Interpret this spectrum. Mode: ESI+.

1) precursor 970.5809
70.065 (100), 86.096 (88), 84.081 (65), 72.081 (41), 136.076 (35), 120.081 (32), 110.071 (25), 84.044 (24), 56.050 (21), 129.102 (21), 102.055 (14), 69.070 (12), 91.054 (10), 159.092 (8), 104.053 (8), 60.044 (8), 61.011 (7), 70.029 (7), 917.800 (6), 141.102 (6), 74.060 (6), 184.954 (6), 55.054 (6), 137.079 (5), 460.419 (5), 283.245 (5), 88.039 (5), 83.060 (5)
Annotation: Fragments with one fitting formula: 159.092 C10H11N2+, 136.076 C8H10NO+, 129.102 C6H13N2O+, 120.081 C8H10N+, 110.071 C5H8N3+, 102.055 C4H8NO2+, 91.054 C7H7+, 88.039 C3H6NO2+, 86.096 C5H12N+, 84.081 C5H10N+, 84.044 C4H6NO+, 83.060 C4H7N2+, 74.060 C3H8NO+, 72.081 C4H10N+, 70.065 C4H8N+, 70.029 C3H4NO+, 69.070 C5H9+, 60.044 C2H6NO+, 56.050 C3H6N+, 55.054 C4H7+. Commonly read as 136.076 (tyrosine immonium), 120.081 (phenylalanine immonium), 110.071 (histidine immonium), though other structures fit. tR 340 s.

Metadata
Organism or sample type: Mus musculus
MS platform: Q Exactive
Preparation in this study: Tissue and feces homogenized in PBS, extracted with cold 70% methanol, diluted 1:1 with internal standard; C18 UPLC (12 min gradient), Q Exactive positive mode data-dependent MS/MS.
This injection: genotype: Baat knockout; material: liver; extract: 70% methanol
Title: BAAT knockout mouse metabolome
Keywords: Mouse, bile acid, BAAT
Repository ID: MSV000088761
